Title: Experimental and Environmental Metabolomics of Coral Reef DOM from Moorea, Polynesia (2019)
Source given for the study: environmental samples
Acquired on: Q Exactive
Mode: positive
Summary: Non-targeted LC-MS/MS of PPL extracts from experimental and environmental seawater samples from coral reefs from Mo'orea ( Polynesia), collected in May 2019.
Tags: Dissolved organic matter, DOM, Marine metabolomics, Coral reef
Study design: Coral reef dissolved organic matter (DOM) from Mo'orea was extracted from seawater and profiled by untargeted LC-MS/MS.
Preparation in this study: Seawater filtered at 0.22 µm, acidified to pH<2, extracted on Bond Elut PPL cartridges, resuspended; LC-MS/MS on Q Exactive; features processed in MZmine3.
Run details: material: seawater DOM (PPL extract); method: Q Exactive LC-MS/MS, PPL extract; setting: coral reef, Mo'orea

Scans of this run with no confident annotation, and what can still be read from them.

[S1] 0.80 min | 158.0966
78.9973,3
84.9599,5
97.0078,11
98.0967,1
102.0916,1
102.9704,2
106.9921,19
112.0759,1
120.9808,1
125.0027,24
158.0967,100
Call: Best ion formula, uncertain: C11H12N+. This spectrum alone may not be enough to confirm it.

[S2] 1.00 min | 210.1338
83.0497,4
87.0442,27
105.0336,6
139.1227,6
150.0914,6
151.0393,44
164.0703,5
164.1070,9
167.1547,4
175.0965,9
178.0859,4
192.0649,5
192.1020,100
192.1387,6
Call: Composition C8H20NO5+; not identified further. This scan alone may not settle the call.

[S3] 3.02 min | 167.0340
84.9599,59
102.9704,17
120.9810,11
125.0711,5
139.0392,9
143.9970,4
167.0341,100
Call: Reads as calcium adduct ion (CaC3H10N3ONa+).

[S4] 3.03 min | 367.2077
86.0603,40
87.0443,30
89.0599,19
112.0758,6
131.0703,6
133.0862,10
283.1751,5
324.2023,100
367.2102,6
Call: Precursor loses HNCO to 324.2023. Fragments with one fitting formula: 133.0862 C6H13O3+, 131.0703 C6H11O3+, 112.0758 C6H10NO+, 89.0599 C4H9O2+, 87.0443 C4H7O2+, 86.0603 C4H8NO+. Often a marker: 89.0599 (polyethylene glycol unit); isomers are possible. Candidate ion formulas, none certain: C15H31N2O8+, score 0.37.

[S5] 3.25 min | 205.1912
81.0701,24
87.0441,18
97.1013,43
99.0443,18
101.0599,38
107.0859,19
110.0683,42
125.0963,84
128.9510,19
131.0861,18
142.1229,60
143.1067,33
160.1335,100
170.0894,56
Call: Composition C10H25N2O2+; not identified further.

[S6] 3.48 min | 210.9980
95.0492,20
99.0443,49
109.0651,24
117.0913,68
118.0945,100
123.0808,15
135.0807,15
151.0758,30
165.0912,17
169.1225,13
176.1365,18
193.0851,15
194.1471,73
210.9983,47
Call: No confident match or formula.

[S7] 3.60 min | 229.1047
95.0493,12 = C6H7O+
95.0857,4 = C7H11+
99.0442,16 = C5H7O2+
109.0648,9 = C7H9O+
123.0805,4 = C8H11O+
135.0806,6 = C9H11O+
151.0760,4 = C9H11O2+
153.0913,4 = C9H13O2+
157.0837,5 = C6H14NaO3+
165.0915,4
169.0862,4 = C9H13O3+
169.1227,7
183.0896,4
229.1049,100 = precursor
Call: Best ion formula, uncertain: C9H18NaO5+. This spectrum alone may not be enough to confirm it.

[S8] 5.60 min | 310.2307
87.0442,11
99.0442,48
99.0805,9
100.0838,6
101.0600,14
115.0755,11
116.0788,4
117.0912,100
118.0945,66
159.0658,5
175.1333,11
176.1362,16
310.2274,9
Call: Best ion formula, uncertain: C15H33O6+. The selected precursor is its M+1 isotope peak.

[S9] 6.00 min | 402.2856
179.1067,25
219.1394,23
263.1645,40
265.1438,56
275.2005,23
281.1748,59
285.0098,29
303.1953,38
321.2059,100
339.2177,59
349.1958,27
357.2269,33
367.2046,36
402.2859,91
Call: Best ion formula, uncertain: C21H40NO6+.

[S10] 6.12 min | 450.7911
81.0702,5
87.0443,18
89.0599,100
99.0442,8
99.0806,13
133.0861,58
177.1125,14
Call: Fragments with one fitting formula: 133.0861 C6H13O3+, 99.0806 C6H11O+, 99.0442 C5H7O2+, 89.0599 C4H9O2+, 87.0443 C4H7O2+, 81.0702 C6H9+. Often a marker: 133.0861 (polyethylene glycol unit), 89.0599 (polyethylene glycol unit); isomers are possible.

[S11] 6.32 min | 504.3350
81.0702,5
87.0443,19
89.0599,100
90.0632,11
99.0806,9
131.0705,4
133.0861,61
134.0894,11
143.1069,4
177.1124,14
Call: Fragments with one fitting formula: 133.0861 C6H13O3+, 99.0806 C6H11O+, 89.0599 C4H9O2+, 87.0443 C4H7O2+. Often a marker: 133.0861 (polyethylene glycol unit), 89.0599 (polyethylene glycol unit); isomers are possible. Candidate ion formulas, none certain: C26H50NO6S+, score 0.10.

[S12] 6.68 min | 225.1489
95.0493,27 = C6H7O+
97.0650,27 = C6H9O+
99.0442,40 = C5H7O2+
107.0857,29 = C8H11+
109.0650,59 = C7H9O+
109.1014,32 = C8H13+
111.0806,51 = C7H11O+
119.0857,27 = C9H11+
121.1014,89 = C9H13+
147.1170,27 = C11H15+
149.0964,46 = C10H13O+
161.1329,30 = C12H17+
207.1382,100 = C13H19O2+
225.1483,78 = precursor
Call: C13H21O3+; most likely C13H20O3 as [M+H]+. No structure assigned.

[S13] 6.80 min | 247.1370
81.0702,11 = C6H9+
93.0701,15 = C7H9+
95.0856,11 = C7H11+
97.0108,22 = C5H5S+
101.0057,12 = C4H5OS+
107.0857,12 = C8H11+
124.0871,46
135.0807,10 = C9H11O+
135.1170,11 = C10H15+
141.0371,14
167.0892,20 = C10H15S+
193.1223,13 = C12H17O2+
229.1260,100 = C12H21O2S+
247.1362,46 = precursor
Call: Best ion formula, uncertain: C12H23O3S+.

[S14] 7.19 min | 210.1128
81.0702,5 = C6H9+
95.0857,13 = C7H11+
109.1014,9 = C8H13+
111.0443,100 = C6H7O2+
133.1014,4 = C10H13+
168.0658,10 = C8H10NO3+
175.1484,10
193.1589,5
Call: [M+H]+ of C11H15NO3, probably Propoxur, CNC(=O)Oc1ccccc1OC(C)C. Class: Benzene and substituted derivatives.
Structure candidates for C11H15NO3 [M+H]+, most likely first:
- Propoxur, CNC(=O)Oc1ccccc1OC(C)C (0.77)
- something else (0.23)

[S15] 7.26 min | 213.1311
81.0702,4 = C6H9+
93.0700,5 = C7H9+
95.0493,7 = C6H7O+
107.0856,5 = C8H11+
111.0806,4 = C7H11O+
119.0857,10 = C9H11+
135.1170,7 = C10H15+
137.0963,7 = C9H13O+
149.1328,4 = C11H17+
159.1171,5 = C12H15+
163.1484,6 = C12H19+
177.1276,10 = C12H17O+
195.1382,12
213.1310,100 = precursor
Call: Best ion formula, uncertain: C12H21OS+. This spectrum alone may not be enough to confirm it.

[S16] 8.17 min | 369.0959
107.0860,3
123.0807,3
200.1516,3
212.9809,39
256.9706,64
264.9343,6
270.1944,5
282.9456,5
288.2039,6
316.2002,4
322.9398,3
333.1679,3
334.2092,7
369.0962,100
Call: Fragments with one fitting formula: 123.0807 C8H11O+, 107.0860 C8H11+.

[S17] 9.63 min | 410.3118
83.0858,28 = C6H11+
89.0599,56 = C4H9O2+
95.0856,15 = C7H11+
101.0963,79 = C6H13O+
109.1014,39 = C8H13+
119.0856,16 = C9H11+
133.0861,18 = C6H13O3+
137.0963,24 = C9H13O+
155.1069,47 = C9H15O2+
172.1334,33 = C9H18NO2+
173.1175,59 = C9H17O3+
187.1332,21 = C10H19O3+
189.1487,100 = C10H21O3+
195.1230,50 = C8H19O5+
Call: Best ion formula, uncertain: C20H44NO7+.

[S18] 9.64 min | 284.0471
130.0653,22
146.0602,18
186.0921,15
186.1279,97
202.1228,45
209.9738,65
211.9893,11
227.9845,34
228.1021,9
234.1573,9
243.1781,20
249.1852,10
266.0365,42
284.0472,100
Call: Precursor loses H2O to 266.0365, C4H8 to 227.9845. Fragments with one fitting formula: 130.0653 C9H8N+. Often a marker: 130.0653 (indole methylene); isomers are possible.

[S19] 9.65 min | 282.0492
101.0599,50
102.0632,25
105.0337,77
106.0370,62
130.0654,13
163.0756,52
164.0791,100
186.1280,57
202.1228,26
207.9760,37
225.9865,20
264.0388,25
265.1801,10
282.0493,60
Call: Precursor loses H2O to 264.0388, C4H8 to 225.9865. Candidate ion formulas, none certain: C7H13N3O7P+, score 0.79. Top candidate: [M+H]+ of C7H12N3O7P. Assuming C7H13N3O7P+: fragment formulas: 264.0388 C7H11N3O6P+, 225.9865 C3H5N3O7P+, 207.9760 C3H3N3O6P+, 101.0599 C5H9O2+.

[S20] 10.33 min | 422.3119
95.0857,17 = C7H11+
123.0806,7 = C8H11O+
141.0912,13 = C8H13O2+
158.1179,5 = C8H16NO2+
159.1020,11 = C8H15O3+
171.1382,100 = C10H19O2+
173.1176,10 = C9H17O3+
229.1438,9 = C12H21O4+
Call: Best ion formula, uncertain: C21H44NO7+.

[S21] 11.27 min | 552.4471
85.1014,97 = C6H13+
89.0599,100
95.0858,28 = C7H11+
103.0755,83 = C5H11O2+
109.1014,49 = C8H13+
119.0856,31 = C9H11+
137.0963,33 = C9H13O+
139.1119,26 = C9H15O+
155.1071,42 = C9H15O2+
172.1330,34 = C9H18NO2+
173.1176,68 = C9H17O3+
187.1336,30 = C10H19O3+
229.2167,25 = C14H29O2+
243.2323,74 = C15H31O2+
Call: Best ion formula, uncertain: C29H62NO8+. Another ion of the same compound would help confirm this.

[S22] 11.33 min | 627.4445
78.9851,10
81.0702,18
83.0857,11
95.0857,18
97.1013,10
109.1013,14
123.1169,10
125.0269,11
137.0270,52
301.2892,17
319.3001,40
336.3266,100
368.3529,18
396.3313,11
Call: Fragments with one fitting formula: 123.1169 C9H15+, 109.1013 C8H13+, 97.1013 C7H13+, 95.0857 C7H11+, 83.0857 C6H11+, 81.0702 C6H9+.

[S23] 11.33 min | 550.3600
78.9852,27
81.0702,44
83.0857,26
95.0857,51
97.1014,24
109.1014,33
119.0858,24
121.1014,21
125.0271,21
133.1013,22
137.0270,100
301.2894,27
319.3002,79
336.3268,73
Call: Fragments with one fitting formula: 133.1013 C10H13+, 121.1014 C9H13+, 119.0858 C9H11+, 109.1014 C8H13+, 97.1014 C7H13+, 95.0857 C7H11+, 83.0857 C6H11+, 81.0702 C6H9+. Candidate ion formulas, none certain: C28H56NO5S2+, score 0.21.

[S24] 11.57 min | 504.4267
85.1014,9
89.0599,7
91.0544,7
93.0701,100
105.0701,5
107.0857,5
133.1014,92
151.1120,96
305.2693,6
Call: Candidate ion formulas, none certain: C28H58NO6+, score 0.89. Top candidate: [M+NH4]+ of C28H54O6. Assuming C28H58NO6+: peaks explained: 305.2693 C17H37O4+, 151.1120 C10H15O+, 133.1014 C10H13+, 107.0857 C8H11+, 105.0701 C8H9+, 93.0701 C7H9+, 91.0544 C7H7+, 85.1014 C6H13+.

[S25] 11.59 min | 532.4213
93.0700,19 = C7H9+
95.0857,7 = C7H11+
105.0700,8 = C8H9+
119.0859,6 = C9H11+
131.0858,14 = C10H11+
133.1015,14 = C10H13+
145.1015,21 = C11H13+
151.1121,12 = C10H15O+
159.1173,8 = C12H15+
161.1328,29 = C12H17+
171.1383,20 = C10H19O2+
187.1484,100 = C14H19+
219.1748,18 = C15H23O+
236.2013,17 = C15H26NO+
Call: Best ion formula, uncertain: C29H58NO7+.

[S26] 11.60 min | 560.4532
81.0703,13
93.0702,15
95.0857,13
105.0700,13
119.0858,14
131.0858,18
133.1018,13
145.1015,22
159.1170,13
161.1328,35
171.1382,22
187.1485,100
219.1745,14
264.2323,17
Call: Candidate ion formulas, none certain: C31H62NO7+, score 0.84. Assuming C31H62NO7+: fragments: 264.2323 C17H30NO+, 219.1745 C15H23O+, 187.1485 C14H19+, 171.1382 C10H19O2+, 161.1328 C12H17+, 159.1170 C12H15+, 145.1015 C11H13+, 133.1018 C10H13+, 131.0858 C10H11+, 119.0858 C9H11+, 105.0700 C8H9+, 95.0857 C7H11+, 93.0702 C7H9+, 81.0703 C6H9+.

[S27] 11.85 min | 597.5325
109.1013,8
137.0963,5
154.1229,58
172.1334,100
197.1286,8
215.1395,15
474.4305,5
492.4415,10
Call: Fragments with one fitting formula: 172.1334 C9H18NO2+, 154.1229 C9H16NO+, 109.1013 C8H13+. Candidate ion formulas, none certain: C34H69N4O4+, score 0.16.

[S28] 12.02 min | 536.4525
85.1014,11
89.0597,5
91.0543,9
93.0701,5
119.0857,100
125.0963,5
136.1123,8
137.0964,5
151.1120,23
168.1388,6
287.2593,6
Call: Candidate ion formulas, none certain: C29H62NO7+, score 0.63. Top candidate: [M+NH4]+ of C29H58O7. Assuming C29H62NO7+: peaks explained: 287.2593 C17H35O3+, 168.1388 C10H18NO+, 151.1120 C10H15O+, 137.0964 C9H13O+, 125.0963 C8H13O+, 119.0857 C9H11+, 93.0701 C7H9+, 91.0543 C7H7+, 85.1014 C6H13+.

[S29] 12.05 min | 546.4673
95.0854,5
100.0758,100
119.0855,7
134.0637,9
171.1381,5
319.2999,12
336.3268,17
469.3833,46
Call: Candidate ion formulas, none certain: C38H60NO+, score 0.79. Assuming C38H60NO+: peaks explained: 469.3833 C35H49+, 336.3268 C22H42NO+, 319.2999 C22H39O+, 119.0855 C9H11+, 100.0758 C5H10NO+, 95.0854 C7H11+.

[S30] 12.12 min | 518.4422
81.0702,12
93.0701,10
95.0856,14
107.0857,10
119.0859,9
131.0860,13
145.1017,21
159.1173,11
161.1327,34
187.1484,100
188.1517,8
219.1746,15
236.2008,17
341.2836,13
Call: Candidate ion formulas, none certain: C29H60NO6+, score 0.80. Top candidate: [M+NH4]+ of C29H56O6. Assuming C29H60NO6+: assigned ions: 236.2008 C15H26NO+, 219.1746 C15H23O+, 187.1484 C14H19+, 161.1327 C12H17+, 159.1173 C12H15+, 145.1017 C11H13+, 131.0860 C10H11+, 119.0859 C9H11+, 107.0857 C8H11+, 95.0856 C7H11+, 93.0701 C7H9+, 81.0702 C6H9+.

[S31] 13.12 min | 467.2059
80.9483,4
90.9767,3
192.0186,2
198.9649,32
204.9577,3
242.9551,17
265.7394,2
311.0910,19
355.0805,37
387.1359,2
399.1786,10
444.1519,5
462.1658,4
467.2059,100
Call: Candidate ion formulas, none certain: C21H32N4O6P+, score 0.11.
